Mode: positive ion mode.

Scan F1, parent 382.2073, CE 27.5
56.9657 71; 69.0343 41 C4H5O+; 85.0291 80 C4H5O2+; 86.0971 100 C5H12N+; 97.0291 43 C5H5O2+; 98.9759 46; 116.9863 52; 132.1021 77 C6H14NO2+; 134.9966 37; 146.9967 37; 174.1493 26 C9H20NO2+; 220.1544 66 C10H22NO4+; 237.0281 42; 382.2069 32 C16H32NO9+ (precursor)
Call: Ion formula probably C16H32NO9+.

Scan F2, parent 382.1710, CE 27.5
69.0341 6 C4H5O+; 72.0450 8 C3H6NO+; 85.0290 18 C4H5O2+; 88.0762 7 C4H10NO+; 90.0556 55 C3H8NO2+; 97.0288 6 C5H5O2+; 98.9757 5; 116.0346 7 C4H6NO3+; 120.0811 8 C8H10N+; 124.0758 10 C7H10NO+; 142.0865 5 C7H12NO2+; 184.0971 8 C9H14NO3+; 202.1071 17 C9H16NO4+; 220.1182 100 C9H18NO5+
Call: Tentatively CC(C)(COC1OC(CO)C(O)C(O)C1O)C(O)C(=O)NCCC(=O)O or a related isomer (C15H27NO10, [M+H]+). Likely class: Fatty Acyls.
Candidates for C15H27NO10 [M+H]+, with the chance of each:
  CC(C)(COC1OC(CO)C(O)C(O)C1O)C(O)C(=O)NCCC(=O)O (22%)
  something else (78%)

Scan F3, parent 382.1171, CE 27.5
57.0344 13 C3H5O+; 83.0498 11 C5H7O+; 85.0291 26 C4H5O2+; 86.0971 16 C5H12N+; 100.0221 25 C4H6NS+; 125.0599 12 C7H9O2+; 143.0704 30 C7H11O3+; 146.0271 24 C5H8NO2S+; 156.0479 21 C7H10NOS+; 173.1287 23; 201.1237 10; 202.0532 22 C8H12NO3S+; 203.0915 16 C9H15O5+; 220.0639 100 C8H14NO4S+
Call: C14H24NO9S+; most likely C14H23NO9S as [M+H]+. No structure assigned.
Candidates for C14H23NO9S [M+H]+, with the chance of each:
  CC1=NC2C(OC(CO)C(OC3OC(CO)C(O)C(O)C3O)C2O)S1 (20%)
  something else (80%)

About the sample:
Organism listed for the study: Causonis japonica
Mass spectrometer: Q Exactive
Study: Reference metabolome of Causonis japonica, several tissues, redundant spectra removed
